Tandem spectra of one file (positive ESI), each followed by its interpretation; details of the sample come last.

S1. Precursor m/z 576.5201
57.0704, int 6 (C4H9+) | 59.0496, int 5 (C3H7O+) | 69.0703, int 3 | 71.0858, int 6 (C5H11+) | 73.0288, int 4 | 81.0702, int 6 (C6H9+) | 83.0857, int 3 | 87.0443, int 20 (C4H7O2+) | 89.0599, int 6 | 95.0854, int 5 (C7H11+) | 109.1017, int 4 | 121.1012, int 5 | 135.1169, int 3 | 151.0961, int 5 (C6H15O4+) | 251.2369, int 17 (C17H31O+) | 269.2474, int 100 (C17H33O2+) | 270.2509, int 6 | 297.2780, int 12 (C19H37O2+)
Call: Best ion formula, uncertain: C33H70NO6+. This ion alone may not settle the call. RT = 6.7 min

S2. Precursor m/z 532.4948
57.0704, int 6 (C4H9+) | 67.0547, int 4 (C5H7+) | 69.0703, int 4 | 71.0860, int 4 (C5H11+) | 73.0288, int 9 (C3H5O2+) | 81.0702, int 6 (C6H9+) | 87.0443, int 12 (C4H7O2+) | 89.0599, int 7 | 95.0857, int 6 (C7H11+) | 107.0706, int 3 | 121.1013, int 5 | 135.1169, int 4 | 251.2373, int 15 (C17H31O+) | 269.2475, int 100 (C17H33O2+) | 270.2502, int 4 | 297.2788, int 8
Call: Best ion formula, uncertain: C31H66NO5+. This ion alone may not settle the call. RT = 6.8 min

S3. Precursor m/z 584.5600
55.0548, int 13 (C4H7+) | 57.0704, int 14 (C4H9+) | 59.0497, int 8 (C3H7O+) | 67.0546, int 16 (C5H7+) | 69.0702, int 26 (C5H9+) | 71.0859, int 11 (C5H11+) | 81.0701, int 82 (C6H9+) | 83.0858, int 34 (C6H11+) | 87.0442, int 13 (C4H7O2+) | 93.0702, int 9 (C7H9+) | 95.0856, int 49 (C7H11+) | 97.1013, int 46 (C7H13+) | 101.0598, int 15 (C5H9O2+) | 107.0854, int 14 (C8H11+) | 109.1013, int 39 (C8H13+) | 111.1168, int 23 (C8H15+) | 121.1011, int 21 | 123.1171, int 25 (C9H15+) | 125.1328, int 9 (C9H17+) | 135.1168, int 22 (C10H15+) | 137.1325, int 10 (C10H17+) | 149.0970, int 12 (C10H13O+) | 149.1326, int 15 (C11H17+) | 167.1069, int 22 (C10H15O2+) | 191.1068, int 16 | 209.1173, int 40 | 227.1279, int 9 | 247.2425, int 10 (C18H31+) | 265.2526, int 10 (C18H33O+) | 301.1774, int 13 | 311.2939, int 11 (C20H39O2+) | 447.3467, int 8 | 457.4410, int 29 | 475.4509, int 100 | 476.4545, int 13 | 565.5741, int 12
Call: Best ion formula, uncertain: C36H74NO4+. RT = 6.7 min

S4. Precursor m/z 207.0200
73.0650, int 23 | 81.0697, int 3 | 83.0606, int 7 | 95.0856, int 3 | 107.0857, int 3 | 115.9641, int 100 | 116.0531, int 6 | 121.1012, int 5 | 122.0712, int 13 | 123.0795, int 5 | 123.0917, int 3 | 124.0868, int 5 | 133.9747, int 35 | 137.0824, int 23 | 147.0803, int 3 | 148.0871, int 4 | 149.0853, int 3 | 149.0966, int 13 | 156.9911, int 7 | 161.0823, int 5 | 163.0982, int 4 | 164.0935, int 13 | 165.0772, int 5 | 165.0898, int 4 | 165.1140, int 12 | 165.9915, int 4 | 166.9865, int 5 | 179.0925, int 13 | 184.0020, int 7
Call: Not annotated. RT = 6.6 min

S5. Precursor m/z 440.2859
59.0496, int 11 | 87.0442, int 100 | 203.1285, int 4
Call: Ranked ion formulas (unconfirmed): C20H42NO9+ (score 0.87, explains 89%). Top candidate: [M+NH4]+ of C20H38O9. If C20H42NO9+: fragment formulas: 87.0442 C4H7O2+, 59.0496 C3H7O+. RT = 6.7 min

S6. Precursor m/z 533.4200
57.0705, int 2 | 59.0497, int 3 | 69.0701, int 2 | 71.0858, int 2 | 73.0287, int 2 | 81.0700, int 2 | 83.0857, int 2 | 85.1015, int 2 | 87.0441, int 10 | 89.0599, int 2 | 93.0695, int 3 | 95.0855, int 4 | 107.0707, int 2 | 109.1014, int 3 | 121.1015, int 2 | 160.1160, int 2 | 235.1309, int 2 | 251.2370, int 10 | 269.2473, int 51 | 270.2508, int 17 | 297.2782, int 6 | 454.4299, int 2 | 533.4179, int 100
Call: By mass alone: 109.1014 C8H13+, 95.0855 C7H11+, 93.0695 C7H9+, 87.0441 C4H7O2+, 59.0497 C3H7O+. RT = 6.8 min

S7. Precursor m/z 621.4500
57.0705, int 6 (C4H9+) | 59.0496, int 5 (C3H7O+) | 67.0548, int 3 (C5H7+) | 68.0448, int 3 | 69.0702, int 6 (C5H9+) | 71.0860, int 4 (C5H11+) | 73.0287, int 4 (C3H5O2+) | 73.9964, int 2 | 81.0701, int 7 (C6H9+) | 83.0854, int 3 | 87.0443, int 16 (C4H7O2+) | 89.0599, int 6 | 93.0700, int 4 (C7H9+) | 95.0858, int 10 (C7H11+) | 97.1011, int 3 (C7H13+) | 99.0441, int 6 (C5H7O2+) | 107.0856, int 4 (C8H11+) | 109.1014, int 4 (C8H13+) | 121.1011, int 5 | 209.0787, int 15 (C9H14NaO4+) | 211.0939, int 12 (C9H16NaO4+) | 251.2374, int 15 (C17H31O+) | 264.2677, int 3 | 269.2475, int 69 (C17H33O2+) | 270.2512, int 14 | 297.2786, int 12 (C19H37O2+) | 333.2168, int 3 | 517.3379, int 3 | 621.4517, int 100 (precursor)
Call: Likely formula C38H62O5 ([M+Na]+, ion C38H62NaO5+). This ion alone may not settle the call. RT = 6.7 min

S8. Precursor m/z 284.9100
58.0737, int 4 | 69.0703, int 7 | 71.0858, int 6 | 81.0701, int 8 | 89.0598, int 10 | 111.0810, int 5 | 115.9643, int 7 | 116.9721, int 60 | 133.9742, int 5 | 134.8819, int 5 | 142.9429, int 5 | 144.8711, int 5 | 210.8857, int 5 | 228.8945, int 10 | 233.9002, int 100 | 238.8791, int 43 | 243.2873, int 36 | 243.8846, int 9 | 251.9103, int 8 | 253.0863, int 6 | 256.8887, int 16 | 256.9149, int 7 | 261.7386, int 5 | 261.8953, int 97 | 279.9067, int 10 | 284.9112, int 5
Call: Likely inorganic or metal-containing ion. RT = 6.8 min

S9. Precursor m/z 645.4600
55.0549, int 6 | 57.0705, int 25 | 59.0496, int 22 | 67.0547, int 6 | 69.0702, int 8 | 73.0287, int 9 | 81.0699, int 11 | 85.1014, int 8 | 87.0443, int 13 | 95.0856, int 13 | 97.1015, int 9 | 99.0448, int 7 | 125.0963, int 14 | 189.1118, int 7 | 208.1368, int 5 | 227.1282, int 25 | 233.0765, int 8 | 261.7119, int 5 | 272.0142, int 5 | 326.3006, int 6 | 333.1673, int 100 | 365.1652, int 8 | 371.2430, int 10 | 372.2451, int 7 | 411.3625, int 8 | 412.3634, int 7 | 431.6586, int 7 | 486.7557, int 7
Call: By mass alone: 99.0448 C5H7O2+, 97.1015 C7H13+, 95.0856 C7H11+, 87.0443 C4H7O2+, 85.1014 C6H13+, 81.0699 C6H9+, 73.0287 C3H5O2+, 69.0702 C5H9+, 67.0547 C5H7+, 59.0496 C3H7O+, 57.0705 C4H9+, 55.0549 C4H7+. RT = 6.7 min

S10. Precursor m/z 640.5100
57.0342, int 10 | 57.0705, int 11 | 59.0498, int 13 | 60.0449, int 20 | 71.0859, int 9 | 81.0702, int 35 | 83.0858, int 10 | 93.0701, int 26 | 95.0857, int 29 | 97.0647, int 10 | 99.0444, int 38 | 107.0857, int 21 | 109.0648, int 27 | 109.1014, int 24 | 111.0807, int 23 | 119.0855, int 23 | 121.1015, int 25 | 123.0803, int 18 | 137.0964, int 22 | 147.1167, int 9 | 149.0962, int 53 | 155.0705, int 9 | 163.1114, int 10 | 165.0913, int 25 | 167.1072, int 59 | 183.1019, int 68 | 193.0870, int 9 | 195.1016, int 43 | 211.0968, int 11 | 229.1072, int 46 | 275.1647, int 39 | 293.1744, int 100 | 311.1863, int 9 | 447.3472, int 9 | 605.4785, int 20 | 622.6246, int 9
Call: By mass alone: 155.0705 C8H11O3+, 147.1167 C11H15+, 137.0964 C9H13O+, 119.0855 C9H11+, 111.0807 C7H11O+, 109.1014 C8H13+, 107.0857 C8H11+, 99.0444 C5H7O2+, 95.0857 C7H11+, 93.0701 C7H9+, 83.0858 C6H11+, 81.0702 C6H9+, 71.0859 C5H11+, 60.0449 C2H6NO+, 59.0498 C3H7O+, 57.0705 C4H9+, 57.0342 C3H5O+. RT = 6.7 min

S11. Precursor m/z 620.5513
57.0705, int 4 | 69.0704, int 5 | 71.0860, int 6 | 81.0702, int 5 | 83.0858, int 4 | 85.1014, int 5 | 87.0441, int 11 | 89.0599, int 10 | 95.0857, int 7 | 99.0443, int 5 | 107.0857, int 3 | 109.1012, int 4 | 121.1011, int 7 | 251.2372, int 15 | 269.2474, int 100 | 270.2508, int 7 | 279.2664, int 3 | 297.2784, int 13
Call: By mass alone: 95.0857 C7H11+, 89.0599 C4H9O2+, 87.0441 C4H7O2+, 81.0702 C6H9+, 71.0860 C5H11+. RT = 6.7 min

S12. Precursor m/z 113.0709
54.0344, int 12 (C3H4N+ loss of C2H5NO) | 70.0655, int 6 (C4H8N+ loss of HNCO) | 71.0608, int 11 (C3H7N2+ loss of C2H2O) | 83.0606, int 100 (C4H7N2+ loss of CH2O) | 95.0604, int 5 (C5H7N2+ loss of H2O) | 96.0808, int 5 | 113.0711, int 9 (precursor)
Call: Likely formula C5H8N2O ([M+H]+, ion C5H9N2O+). RT = 6.7 min

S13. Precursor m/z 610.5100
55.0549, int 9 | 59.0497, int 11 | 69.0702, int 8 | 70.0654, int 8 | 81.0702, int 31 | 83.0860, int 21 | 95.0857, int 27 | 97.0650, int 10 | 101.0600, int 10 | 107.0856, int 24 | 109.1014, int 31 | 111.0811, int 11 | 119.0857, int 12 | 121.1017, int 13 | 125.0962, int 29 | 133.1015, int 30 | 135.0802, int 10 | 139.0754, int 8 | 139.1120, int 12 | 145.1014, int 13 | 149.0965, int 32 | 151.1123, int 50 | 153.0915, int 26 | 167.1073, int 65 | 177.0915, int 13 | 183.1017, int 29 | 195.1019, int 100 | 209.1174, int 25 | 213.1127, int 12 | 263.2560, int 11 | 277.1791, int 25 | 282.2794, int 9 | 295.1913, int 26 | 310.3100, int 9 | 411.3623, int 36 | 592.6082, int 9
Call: By mass alone: 151.1123 C10H15O+, 149.0965 C10H13O+, 145.1014 C11H13+, 139.1120 C9H15O+, 119.0857 C9H11+, 111.0811 C7H11O+, 109.1014 C8H13+, 107.0856 C8H11+, 101.0600 C5H9O2+, 97.0650 C6H9O+, 95.0857 C7H11+, 83.0860 C6H11+, 81.0702 C6H9+, 70.0654 C4H8N+, 69.0702 C5H9+, 59.0497 C3H7O+, 55.0549 C4H7+. RT = 6.7 min

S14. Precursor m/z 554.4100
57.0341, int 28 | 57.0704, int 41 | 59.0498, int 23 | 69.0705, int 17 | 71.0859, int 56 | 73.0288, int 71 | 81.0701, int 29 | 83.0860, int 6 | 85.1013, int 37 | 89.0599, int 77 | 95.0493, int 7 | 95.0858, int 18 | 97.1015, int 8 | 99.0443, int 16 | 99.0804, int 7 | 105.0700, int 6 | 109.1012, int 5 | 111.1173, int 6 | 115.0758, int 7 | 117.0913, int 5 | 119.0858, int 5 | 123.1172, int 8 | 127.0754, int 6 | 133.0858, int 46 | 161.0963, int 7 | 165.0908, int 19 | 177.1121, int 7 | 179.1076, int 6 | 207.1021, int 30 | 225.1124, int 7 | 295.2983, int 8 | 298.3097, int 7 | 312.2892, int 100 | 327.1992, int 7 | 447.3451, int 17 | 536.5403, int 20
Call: By mass alone: 123.1172 C9H15+, 117.0913 C6H13O2+, 115.0758 C6H11O2+, 111.1173 C8H15+, 109.1012 C8H13+, 105.0700 C8H9+, 99.0443 C5H7O2+, 97.1015 C7H13+, 95.0858 C7H11+, 95.0493 C6H7O+, 89.0599 C4H9O2+, 85.1013 C6H13+, 83.0860 C6H11+, 81.0701 C6H9+, 73.0288 C3H5O2+, 71.0859 C5H11+, 69.0705 C5H9+, 59.0498 C3H7O+, 57.0704 C4H9+, 57.0341 C3H5O+. Commonly read as 89.0599 (polyethylene glycol unit), though other structures fit. RT = 6.7 min

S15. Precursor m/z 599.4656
81.0701, int 13 (C6H9+) | 411.3625, int 100 (C29H47O+ loss of C9H16O4) | 412.3660, int 10
Call: Likely formula C38H62O5 ([M+H]+, ion C38H63O5+). Class: Steroids and steroid derivatives. RT = 6.7 min.
Candidates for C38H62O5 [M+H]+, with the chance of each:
  CCC(CCC(C)C1CCC2C3C(=O)C=C4CC(OC(=O)CCCCCCCC(=O)O)CCC4(C)C3CCC12C)C(C)C (in silico), p=0.13
  CCCCCCCCCCCCC=CC12C(=O)OC3(C)OC4(C)OC(=O)C(=CC1CCCCCCCCCCCC)C4C32, p=0.06
  something else, p=0.81

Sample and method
Source: Homo sapiens
Acquired on: Q Exactive
Material: anal region
Clinical group: healthy
Method: C18 positive ESI, Q Exactive
Extract: ethanol-water (9:1)
Data set: Amerindians UrbanizationGradient
Accession: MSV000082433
